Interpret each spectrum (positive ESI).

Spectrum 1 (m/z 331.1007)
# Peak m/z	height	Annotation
93.032	0.143	C4H6NaO+
105.034	0.519	C7H5O+
106.036	0.058
110.036	0.062
110.072	0.057
111.042	0.093	C4H8NaO2+
125.059	0.654	C7H9O2+
149.060	0.179	C9H9O2+ (loss of C3H11NaO7)
151.037	0.321	C6H8NaO3+ (loss of C6H12O6)
153.090	0.051	C9H13O2+ (loss of C3H7NaO7)
169.049	1.000	C8H9O4+ (loss of C4H11NaO5)
170.057	0.079
185.161	0.076
188.070	0.105
Tentative composition C12H20NaO9+. This spectrum alone may not be enough to confirm it. Confidence 0.64. Observed at 59 s.

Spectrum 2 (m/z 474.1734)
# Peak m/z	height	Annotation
132.044	0.023
147.046	0.022
259.120	0.042
274.183	0.026
284.114	0.054	C14H14N5O2+ (loss of C6H10N2O5)
285.107	0.026
302.126	0.072
327.118	0.281	C14H19N2O7+ (loss of C6H5N5)
328.124	0.054
345.065	0.024
345.132	1.000	C17H19N3O5+•
346.133	0.193
347.141	0.039
471.218	0.024
472.250	0.034
Likely Folinic acid, Nc1nc(=O)c2c([nH]1)NCC(CNc1ccc(C(=O)NC(CCC(=O)O)C(=O)O)cc1)N2C=O (C20H23N7O7, [M+H]+). Confidence 0.73. Observed at 62 s.
Chance of each structure for C20H23N7O7 [M+H]+: Folinic acid, Nc1nc(=O)c2c([nH]1)NCC(CNc1ccc(C(=O)NC(CCC(=O)O)C(=O)O)cc1)N2C=O: 0.73 | CN1C(=O)c2nc(N)nc(=O)n2CC1CNc1ccc(C(=O)NC(CCC(=O)O)C(=O)O)cc1: 0.05 | 10-Formyltetrahydrofolate, Nc1nc2c(c(=O)[nH]1)NC(CN(C=O)c1ccc(C(=O)NC(CCC(=O)O)C(=O)O)cc1)CN2: 0.03 | other: 0.19

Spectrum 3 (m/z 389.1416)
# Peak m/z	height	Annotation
127.039	0.027	C6H7O3+
135.045	0.016	C8H7O2+
145.027	0.066
163.040	0.081	C9H7O3+
164.043	0.019
177.055	0.107	C10H9O3+
179.066	0.016
185.042	0.125	C6H10NaO5+
186.117	0.013
212.122	0.016
219.016	0.017
227.090	0.050
230.139	0.106
231.137	0.013
237.027	0.013
245.099	0.025	C9H18NaO6+ (loss of C6H8O4)
279.076	0.066
297.082	0.016	C10H17O10+ (loss of C5H9Na)
298.087	0.013
307.168	0.044
321.085	0.013
327.140	0.085	C14H24NaO7+ (loss of CH2O3)
328.150	0.022
329.085	0.022
329.120	0.042	C13H22NaO8+ (loss of C2H4O2)
355.185	0.019
371.129	0.021
389.142	1.000	C15H26NaO10+ precursor
Tentative composition C15H26NaO10+. This spectrum alone may not be enough to confirm it. Confidence 0.68. Observed at 70 s.
Chance of each structure for C15H26O10 [M+Na]+: CC(C)OC1OC(COC(=O)CC(C)(O)CC(=O)O)C(O)C(O)C1O: 0.24 | CC(C)OC1OC(CO)C(OC(=O)CC(C)(O)CC(=O)O)C(O)C1O: 0.06 | other: 0.70

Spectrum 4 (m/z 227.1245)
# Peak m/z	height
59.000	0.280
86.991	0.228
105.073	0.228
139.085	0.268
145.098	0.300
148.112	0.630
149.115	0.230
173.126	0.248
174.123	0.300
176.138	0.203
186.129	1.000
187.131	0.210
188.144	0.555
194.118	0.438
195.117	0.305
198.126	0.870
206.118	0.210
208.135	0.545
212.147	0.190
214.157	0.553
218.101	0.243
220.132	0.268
Fragments with one fitting formula: 174.123 C7H16N3O2+. Observed at 74 s.

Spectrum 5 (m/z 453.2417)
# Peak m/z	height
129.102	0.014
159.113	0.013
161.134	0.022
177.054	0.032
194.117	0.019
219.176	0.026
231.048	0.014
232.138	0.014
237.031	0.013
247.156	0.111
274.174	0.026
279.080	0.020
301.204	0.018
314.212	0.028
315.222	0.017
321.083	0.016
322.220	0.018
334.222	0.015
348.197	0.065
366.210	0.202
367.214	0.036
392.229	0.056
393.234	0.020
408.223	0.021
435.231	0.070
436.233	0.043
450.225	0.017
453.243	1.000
Precursor loses H2O to 435.231. Fragments with one fitting formula: 159.113 C7H15N2O2+, 129.102 C6H13N2O+. Formula candidates: C23H37N2O5S+ 0.32. Observed at 77 s.

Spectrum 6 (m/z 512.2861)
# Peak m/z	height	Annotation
85.031	0.007
109.027	0.008	C6H5O2+
127.039	0.024	C6H7O3+
145.052	0.011
163.040	0.011
166.084	0.007
188.038	0.027
313.122	0.006
314.070	0.033
332.080	0.010
332.222	0.038	C20H30NO3+ (loss of C6H12O6)
333.231	0.007
348.216	0.008	C20H30NO4+ (loss of C6H12O5)
349.213	0.007
350.232	0.159	C20H32NO4+ (loss of C6H10O5)
351.235	0.044
352.241	0.009
510.269	0.028
512.286	1.000	C26H42NO9+ precursor
Likely formula C26H41NO9 ([M+H]+, ion C26H42NO9+). Confidence 0.74. Observed at 84 s.

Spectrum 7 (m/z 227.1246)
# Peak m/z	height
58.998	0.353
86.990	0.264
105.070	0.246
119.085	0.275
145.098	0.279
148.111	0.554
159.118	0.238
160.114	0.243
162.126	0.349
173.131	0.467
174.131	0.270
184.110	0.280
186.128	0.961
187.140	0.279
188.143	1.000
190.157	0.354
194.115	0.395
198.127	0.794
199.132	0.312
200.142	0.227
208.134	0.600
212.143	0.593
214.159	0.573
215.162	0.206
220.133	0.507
Fragments with one fitting formula: 148.111 C10H14N+. Observed at 85 s.

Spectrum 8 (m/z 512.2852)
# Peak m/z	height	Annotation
109.027	0.010
127.037	0.007
188.036	0.013
247.157	0.024
314.072	0.008
332.221	0.088	C20H30NO3+ (loss of C6H12O6)
333.227	0.014
348.217	0.011
350.233	0.309	C20H32NO4+ (loss of C6H10O5)
351.236	0.080
352.243	0.010
510.271	0.023
512.286	1.000	C26H42NO9+ precursor
Likely formula C26H41NO9 ([M+H]+, ion C26H42NO9+). Confidence 0.79. Observed at 86 s.

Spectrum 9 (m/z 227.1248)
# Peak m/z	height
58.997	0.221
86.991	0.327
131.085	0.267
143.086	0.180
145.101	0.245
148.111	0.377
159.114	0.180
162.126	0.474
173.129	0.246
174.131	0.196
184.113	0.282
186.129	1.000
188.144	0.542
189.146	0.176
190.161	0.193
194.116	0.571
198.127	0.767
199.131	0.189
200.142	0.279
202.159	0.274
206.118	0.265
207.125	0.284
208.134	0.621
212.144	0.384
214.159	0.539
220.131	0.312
Not annotated. Observed at 86 s.

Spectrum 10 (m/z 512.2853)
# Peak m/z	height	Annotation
247.158	0.022
332.222	0.110	C20H30NO3+ (loss of C6H12O6)
333.226	0.025
350.233	0.412	C20H32NO4+ (loss of C6H10O5)
351.236	0.106
352.238	0.014
510.268	0.008
512.286	1.000	C26H42NO9+ precursor
Likely formula C26H41NO9 ([M+H]+, ion C26H42NO9+). Confidence 0.80. Observed at 87 s.

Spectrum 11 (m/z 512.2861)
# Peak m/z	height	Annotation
144.081	0.055	C10H10N+
160.076	0.030	C10H10NO+
217.097	0.032
247.157	0.018
274.180	0.007
332.222	0.051	C20H30NO3+ (loss of C6H12O6)
333.227	0.011
350.233	0.268	C20H32NO4+ (loss of C6H10O5)
351.236	0.063
352.240	0.009
494.276	0.021	C26H40NO8+ (loss of H2O)
495.279	0.007
510.271	0.009
512.286	1.000	C26H42NO9+ precursor
Likely formula C26H41NO9 ([M+H]+, ion C26H42NO9+). Confidence 0.78. Observed at 95 s.

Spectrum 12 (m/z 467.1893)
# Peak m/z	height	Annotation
105.035	0.028
120.083	0.036
127.037	0.023
145.029	0.028
163.058	0.063
177.055	0.453	C10H9O3+
178.052	0.033
216.114	0.037
234.123	0.035
248.129	0.051
265.153	0.064
287.125	0.112	C15H20NaO4+ (loss of C6H12O6)
290.145	0.049
305.136	1.000	C15H22NaO5+ (loss of C6H10O5)
306.139	0.144
307.177	0.091
308.182	0.026
339.113	0.049
363.169	0.038
467.191	0.398	C21H32NaO10+ precursor
Likely formula C21H32O10 ([M+Na]+, ion C21H32NaO10+). A better scan would help confirm this. Confidence 0.92. Observed at 99 s.

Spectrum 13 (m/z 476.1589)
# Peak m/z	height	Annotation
105.070	0.034
115.055	0.029
133.064	0.225	C9H9O+
134.071	0.026
143.057	0.034
161.059	1.000	C10H9O2+
162.063	0.159
177.054	0.058	C10H9O3+
193.086	0.546	C11H13O3+
194.090	0.056
265.151	0.021
Tentative composition C20H30NO10S+. Confidence 0.69. Observed at 103 s.

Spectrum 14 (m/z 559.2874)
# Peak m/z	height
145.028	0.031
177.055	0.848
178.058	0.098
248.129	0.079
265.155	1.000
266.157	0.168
Formula candidates: C27H47N2O6S2+ 0.31. Observed at 112 s.

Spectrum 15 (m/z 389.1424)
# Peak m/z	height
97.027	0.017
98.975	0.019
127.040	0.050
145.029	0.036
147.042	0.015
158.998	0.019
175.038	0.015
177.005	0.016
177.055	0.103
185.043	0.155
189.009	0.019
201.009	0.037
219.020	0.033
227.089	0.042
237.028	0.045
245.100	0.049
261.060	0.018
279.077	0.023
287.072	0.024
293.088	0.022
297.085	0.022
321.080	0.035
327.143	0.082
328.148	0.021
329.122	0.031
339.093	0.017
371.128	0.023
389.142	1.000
Likely formula C15H26O10 ([M+Na]+, ion C15H26NaO10+). Observed at 122 s.

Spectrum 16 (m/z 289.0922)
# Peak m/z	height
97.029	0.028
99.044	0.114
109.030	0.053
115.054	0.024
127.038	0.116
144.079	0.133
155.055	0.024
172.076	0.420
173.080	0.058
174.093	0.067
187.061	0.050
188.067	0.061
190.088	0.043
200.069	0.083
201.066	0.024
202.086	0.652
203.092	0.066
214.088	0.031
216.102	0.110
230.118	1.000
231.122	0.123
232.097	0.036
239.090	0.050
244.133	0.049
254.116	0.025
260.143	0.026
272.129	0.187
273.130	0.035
Composition C12H17O8+; not identified further. Another ion of the same compound would help confirm this. Some main peaks are unassigned, so the spectrum may be mixed. Observed at 123 s.

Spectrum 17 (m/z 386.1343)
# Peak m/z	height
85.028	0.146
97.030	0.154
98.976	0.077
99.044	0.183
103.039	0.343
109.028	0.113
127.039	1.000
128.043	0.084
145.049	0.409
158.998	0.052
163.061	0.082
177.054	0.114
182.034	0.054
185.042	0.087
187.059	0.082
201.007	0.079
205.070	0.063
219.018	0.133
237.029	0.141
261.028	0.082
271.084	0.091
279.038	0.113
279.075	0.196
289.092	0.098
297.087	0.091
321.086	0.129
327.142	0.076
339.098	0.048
Fragments with one fitting formula: 127.039 C6H7O3+, 109.028 C6H5O2+, 103.039 C4H7O3+, 99.044 C5H7O2+, 85.028 C4H5O2+. Observed at 125 s.

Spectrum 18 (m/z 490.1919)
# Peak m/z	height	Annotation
90.056	0.093
98.024	0.052	C4H4NO2+
109.029	0.107	C6H5O2+
116.033	0.085	C4H6NO3+
124.075	0.063	C7H10NO+
127.040	0.276	C6H7O3+
132.066	0.146	C5H10NO3+
142.087	0.151
145.049	0.076	C6H9O4+
160.096	0.122	C7H14NO3+
165.055	0.053	C9H9O3+
172.097	0.083	C8H14NO3+
177.053	0.049
181.049	0.059	C9H9O4+
184.096	0.331	C9H14NO3+
202.108	1.000	C9H16NO4+
203.110	0.104
211.095	0.105	C11H15O4+
216.087	0.061	C9H14NO5+
217.065	0.104	C16H9O+
220.116	0.176
234.096	0.099	C9H16NO6+
262.130	0.175
304.140	0.043
328.139	0.290	C15H22NO7+ (loss of C6H10O5)
346.150	0.121	C15H24NO8+ (loss of C6H8O4)
364.158	0.051
487.280	0.057
Likely formula C21H31NO12 ([M+H]+, ion C21H32NO12+). Confidence 0.76. Observed at 133 s.
Chance of each structure for C21H31NO12 [M+H]+: Cc1occc(=O)c1OC1OC(COC(=O)CCNC(=O)C(O)C(C)(C)CO)C(O)C(O)C1O (in silico): 0.10 | other: 0.90

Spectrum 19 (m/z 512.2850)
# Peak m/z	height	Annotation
127.038	0.030	C6H7O3+
145.050	0.056	C6H9O4+
177.056	0.020
247.157	0.028
273.172	0.036	C17H23NO2+•
274.181	0.307	C17H24NO2+
275.183	0.038
332.223	0.088
333.224	0.019
350.233	0.261	C20H32NO4+ (loss of C6H10O5)
351.234	0.049
436.236	0.024
452.265	0.018	C24H38NO7+ (loss of C2H4O2)
494.274	0.035	C26H40NO8+ (loss of H2O)
510.267	0.151
512.286	1.000	C26H42NO9+ precursor
Likely formula C26H41NO9 ([M+H]+, ion C26H42NO9+). A better scan would help confirm this. Confidence 0.72. Observed at 135 s.

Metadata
Source given for the study: food metagenome
Instrument: maXis
Run details: method: dilution 1x; treatment: raw; material: polluted orange inner piece (proximal to pollution on outer skin); extract: ethanol
Title: GFOP - Food - Plate16 fruit/veg
Keywords: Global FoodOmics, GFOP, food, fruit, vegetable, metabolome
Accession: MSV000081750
